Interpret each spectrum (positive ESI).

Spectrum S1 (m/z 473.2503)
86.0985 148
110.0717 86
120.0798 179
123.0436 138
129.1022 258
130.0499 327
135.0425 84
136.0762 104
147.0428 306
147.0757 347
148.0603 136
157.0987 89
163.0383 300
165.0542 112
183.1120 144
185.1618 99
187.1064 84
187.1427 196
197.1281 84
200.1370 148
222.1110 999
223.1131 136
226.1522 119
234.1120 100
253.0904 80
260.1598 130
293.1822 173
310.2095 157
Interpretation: Small ions: 147.0757 C5H11N2O3+, 136.0762 C8H10NO+, 130.0499 C5H8NO3+. No formula scored well. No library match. tR 4.6 min.

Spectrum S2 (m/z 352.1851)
84.0882 151
91.0549 161 C7H7+
98.0597 163 C5H8NO+
103.0538 121 C8H7+
110.0724 178
112.0859 117 C5H10N3+
113.0189 121
114.0915 245 C6H12NO+
117.0347 213
120.0813 999
127.1223 134 C7H15N2+
129.1001 154
130.0884 124
135.0426 203
136.0747 431 C8H10NO+
137.0766 184
145.0280 153 C9H5O2+
155.0831 163
156.1124 126 C7H14N3O+ (C10H12O4 lost)
159.1113 665 C7H15N2O2+ (C10H11NO3 lost)
163.0368 749 C7H5N3O2+•
166.0874 362
173.1279 127 C8H17N2O2+ (C9H9NO3 lost)
185.1055 131
191.0835 134
207.1103 129
215.1298 127 C14H17NO+•
268.1707 139
Interpretation: Likely formula C17H25N3O5 ([M+H]+, ion C17H26N3O5+). This scan alone may not settle the call. Estimated probability 0.87. tR 4.6 min.
Possible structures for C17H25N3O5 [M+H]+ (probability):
  Val-Ser-Phe, CC(C)C(N)C(=O)NC(CO)C(=O)NC(Cc1ccccc1)C(=O)O 0.19
  Ser-Val-Phe, CC(C)C(NC(=O)C(N)CO)C(=O)NC(Cc1ccccc1)C(=O)O 0.04
  none of these 0.77

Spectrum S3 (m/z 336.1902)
84.0837 379
86.0956 141 C5H12N+
104.0559 177
110.0716 331 C5H8N3+
117.0728 144
119.0494 400 C8H7O+
120.0806 999
129.0236 175
129.0643 146
129.1011 259
130.0864 249 C6H12NO2+
136.0767 187
143.1183 213 C7H15N2O+ (C10H11NO3 lost)
147.0437 657 C9H7O2+ (C8H19N3O2 lost)
147.1014 153 C7H15O3+ (C10H11N3O lost)
151.9151 151
162.0588 146
166.0850 321 C9H12NO2+ (C8H14N2O2 lost)
169.1273 170
173.1305 168
185.1656 237 C10H21N2O+ (C7H5NO3 lost)
187.0963 172 C9H15O4+ (C8H11N3 lost)
191.1134 149
202.1188 144 C8H16N3O3+ (C9H10O lost)
240.1234 156 C12H18NO4+ (C5H8N2 lost)
253.1548 165 C13H21N2O3+ (C4H5NO lost)
263.1569 151
277.1729 175
Interpretation: Best ion formula, uncertain: C17H26N3O4+. This scan alone may not settle the call. Estimated probability 0.64. tR 4.6 min.
Possible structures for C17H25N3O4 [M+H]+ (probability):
  Gly-Leu-Phe, CC(C)CC(NC(=O)CN)C(=O)NC(Cc1ccccc1)C(=O)O 0.11
  Val-Ala-Phe, CC(NC(=O)C(N)C(C)C)C(=O)NC(Cc1ccccc1)C(=O)O 0.05
  Ala-Val-Phe, CC(N)C(=O)NC(C(=O)NC(Cc1ccccc1)C(=O)O)C(C)C 0.03
  Gly-Ile-Phe, CCC(C)C(NC(=O)CN)C(=O)NC(Cc1ccccc1)C(=O)O 0.03
  Leu-Gly-Phe, CC(C)CC(N)C(=O)NCC(=O)NC(Cc1ccccc1)C(=O)O 0.03
  none of these 0.75

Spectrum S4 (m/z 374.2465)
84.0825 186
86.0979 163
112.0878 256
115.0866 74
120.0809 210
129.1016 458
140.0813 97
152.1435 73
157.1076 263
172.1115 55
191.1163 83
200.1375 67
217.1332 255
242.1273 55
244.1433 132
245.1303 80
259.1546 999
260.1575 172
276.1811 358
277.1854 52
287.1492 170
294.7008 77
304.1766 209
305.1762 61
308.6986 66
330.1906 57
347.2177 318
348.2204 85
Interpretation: Small ions: 172.1115 C12H14N+, 152.1435 C10H18N+, 115.0866 C5H11N2O+. No formula scored well. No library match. tR 4.6 min.

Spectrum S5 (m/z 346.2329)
84.0832 85
86.0983 71
86.1191 42
87.0997 55
96.0462 37
98.0972 43 C6H12N+
101.0698 160 C4H9N2O+
102.0593 39
107.0839 38
109.1007 58 C8H13+
114.0896 49
120.0802 57
126.0921 65 C7H12NO+
126.1286 45 C8H16N+
129.0995 43
132.1047 59
141.1369 51
142.1212 346 C8H16NO+
143.1170 116 C7H15N2O+
152.1059 59 C9H14NO+ (C7H18N2O4 lost)
169.1338 81 C9H17N2O+ (C7H15NO4 lost)
187.1438 999 C9H19N2O2+ (C7H13NO3 lost)
188.1466 120
197.1223 40
215.1355 40
222.1357 45
245.1850 53 C12H25N2O3+ (C4H7NO2 lost)
261.1549 39
Interpretation: Tentatively Thr-Leu-Ile, CCC(C)C(NC(=O)C(CC(C)C)NC(=O)C(N)C(C)O)C(=O)O or a related isomer (C16H31N3O5, [M+H]+). Likely class: Polypeptides. Estimated probability 0.50. tR 4.6 min.
Possible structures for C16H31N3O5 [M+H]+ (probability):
  Thr-Ile-Leu, CCC(C)C(NC(=O)C(N)C(C)O)C(=O)NC(CC(C)C)C(=O)O 0.10
  Thr-Ile-Ile, CCC(C)C(NC(=O)C(NC(=O)C(N)C(C)O)C(C)CC)C(=O)O 0.08
  Thr-Leu-Ile, CCC(C)C(NC(=O)C(CC(C)C)NC(=O)C(N)C(C)O)C(=O)O 0.05
  Thr-Leu-Leu, CC(C)CC(NC(=O)C(CC(C)C)NC(=O)C(N)C(C)O)C(=O)O 0.04
  none of these 0.73

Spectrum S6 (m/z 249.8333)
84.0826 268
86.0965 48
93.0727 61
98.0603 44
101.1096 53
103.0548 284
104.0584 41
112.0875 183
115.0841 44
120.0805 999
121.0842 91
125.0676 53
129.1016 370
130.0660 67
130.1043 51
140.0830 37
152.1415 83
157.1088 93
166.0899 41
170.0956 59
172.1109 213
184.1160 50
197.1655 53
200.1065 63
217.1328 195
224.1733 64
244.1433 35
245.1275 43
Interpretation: No formula scored well. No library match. tR 4.6 min.

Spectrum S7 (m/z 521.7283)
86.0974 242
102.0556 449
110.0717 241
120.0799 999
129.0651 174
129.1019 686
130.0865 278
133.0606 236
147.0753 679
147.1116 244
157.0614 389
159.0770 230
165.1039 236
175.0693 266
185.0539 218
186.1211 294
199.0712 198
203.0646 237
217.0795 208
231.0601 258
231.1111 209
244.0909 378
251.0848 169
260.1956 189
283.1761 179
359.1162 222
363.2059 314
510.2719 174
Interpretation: Small ions: 147.1116 C6H15N2O2+, 147.0753 C5H11N2O3+, 102.0556 C4H8NO2+, 86.0974 C5H12N+. No formula scored well. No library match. tR 4.7 min.

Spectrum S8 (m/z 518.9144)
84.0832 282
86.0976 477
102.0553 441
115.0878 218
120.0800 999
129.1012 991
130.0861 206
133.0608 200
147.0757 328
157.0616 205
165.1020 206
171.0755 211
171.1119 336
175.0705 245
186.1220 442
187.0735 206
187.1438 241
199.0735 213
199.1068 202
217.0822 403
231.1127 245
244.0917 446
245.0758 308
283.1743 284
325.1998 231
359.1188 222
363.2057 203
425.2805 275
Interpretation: Small ions: 147.0757 C5H11N2O3+, 102.0553 C4H8NO2+. No formula scored well. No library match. tR 4.7 min.

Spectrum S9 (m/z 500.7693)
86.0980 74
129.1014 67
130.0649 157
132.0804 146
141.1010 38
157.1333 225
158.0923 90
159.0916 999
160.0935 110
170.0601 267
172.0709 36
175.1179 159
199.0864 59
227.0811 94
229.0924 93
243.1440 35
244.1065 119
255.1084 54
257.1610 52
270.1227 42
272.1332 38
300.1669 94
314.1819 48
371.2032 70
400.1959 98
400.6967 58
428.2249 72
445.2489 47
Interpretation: Small ions: 132.0804 C9H10N+, 130.0649 C9H8N+. No formula scored well. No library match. tR 4.7 min.

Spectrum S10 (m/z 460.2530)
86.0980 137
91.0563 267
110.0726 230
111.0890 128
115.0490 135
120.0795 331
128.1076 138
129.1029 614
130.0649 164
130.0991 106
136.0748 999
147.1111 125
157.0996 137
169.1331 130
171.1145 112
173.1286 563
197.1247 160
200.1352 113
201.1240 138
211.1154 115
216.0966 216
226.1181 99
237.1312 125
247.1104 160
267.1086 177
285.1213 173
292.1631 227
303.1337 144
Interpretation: Small ions: 130.0649 C9H8N+, 128.1076 C7H14NO+, 115.0490 C4H7N2O2+. No formula scored well. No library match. tR 4.7 min.

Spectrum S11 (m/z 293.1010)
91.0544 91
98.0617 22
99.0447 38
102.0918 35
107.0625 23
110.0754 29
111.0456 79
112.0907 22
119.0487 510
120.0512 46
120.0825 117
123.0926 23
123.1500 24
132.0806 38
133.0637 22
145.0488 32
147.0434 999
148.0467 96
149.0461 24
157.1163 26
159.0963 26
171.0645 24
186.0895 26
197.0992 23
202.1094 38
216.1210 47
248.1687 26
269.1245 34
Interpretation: Precursor loses C6H10O4 to 147.0434. Small ions: 91.0544 C7H7+. No formula scored well. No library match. tR 4.7 min.

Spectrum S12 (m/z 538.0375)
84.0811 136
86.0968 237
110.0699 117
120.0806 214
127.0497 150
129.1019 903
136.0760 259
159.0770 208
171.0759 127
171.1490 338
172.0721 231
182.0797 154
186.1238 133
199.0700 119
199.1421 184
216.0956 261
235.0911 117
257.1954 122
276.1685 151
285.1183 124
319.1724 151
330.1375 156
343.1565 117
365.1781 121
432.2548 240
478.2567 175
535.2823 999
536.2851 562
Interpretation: Small ions: 136.0760 C8H10NO+, 86.0968 C5H12N+, 84.0811 C5H10N+. No formula scored well. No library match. tR 4.7 min.

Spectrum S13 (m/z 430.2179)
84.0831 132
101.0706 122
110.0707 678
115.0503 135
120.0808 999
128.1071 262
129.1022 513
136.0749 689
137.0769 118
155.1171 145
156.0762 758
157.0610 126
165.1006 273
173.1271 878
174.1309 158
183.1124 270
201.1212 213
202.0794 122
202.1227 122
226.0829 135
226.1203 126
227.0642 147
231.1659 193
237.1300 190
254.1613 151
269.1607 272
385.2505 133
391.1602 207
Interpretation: Small ions: 101.0706 C4H9N2O+. Formula candidates: C19H32N3O8+ (score 0.14, explains 85%). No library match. tR 4.7 min.

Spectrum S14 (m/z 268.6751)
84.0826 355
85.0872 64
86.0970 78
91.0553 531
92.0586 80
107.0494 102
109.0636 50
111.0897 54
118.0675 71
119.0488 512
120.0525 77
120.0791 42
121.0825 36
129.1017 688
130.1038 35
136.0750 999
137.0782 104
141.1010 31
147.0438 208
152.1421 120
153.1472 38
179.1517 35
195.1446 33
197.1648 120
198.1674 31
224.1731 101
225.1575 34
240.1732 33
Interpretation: No formula scored well. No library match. tR 4.8 min.

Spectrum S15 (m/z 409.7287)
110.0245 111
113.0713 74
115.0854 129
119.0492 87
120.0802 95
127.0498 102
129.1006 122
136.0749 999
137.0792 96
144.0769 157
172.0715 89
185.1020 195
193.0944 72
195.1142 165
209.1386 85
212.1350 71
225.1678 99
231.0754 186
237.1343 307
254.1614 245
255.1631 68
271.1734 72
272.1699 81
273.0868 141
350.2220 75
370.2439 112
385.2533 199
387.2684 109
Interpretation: Small ions: 115.0854 C5H11N2O+, 113.0713 C5H9N2O+, 110.0245 C5H4NO2+. No formula scored well. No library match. tR 4.8 min.

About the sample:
Species: Solanum tuberosum
Mass spectrometer: maXis Impact
Study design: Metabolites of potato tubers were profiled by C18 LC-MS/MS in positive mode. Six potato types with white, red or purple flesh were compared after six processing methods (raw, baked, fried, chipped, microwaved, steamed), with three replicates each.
This injection: flesh color: Red; treatment: Baked; method: C18 reversed-phase, positive polarity, maXis Impact; strain: All Red; material: potato tuber
Project: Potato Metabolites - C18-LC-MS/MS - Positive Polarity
Tags: Potato metabolites
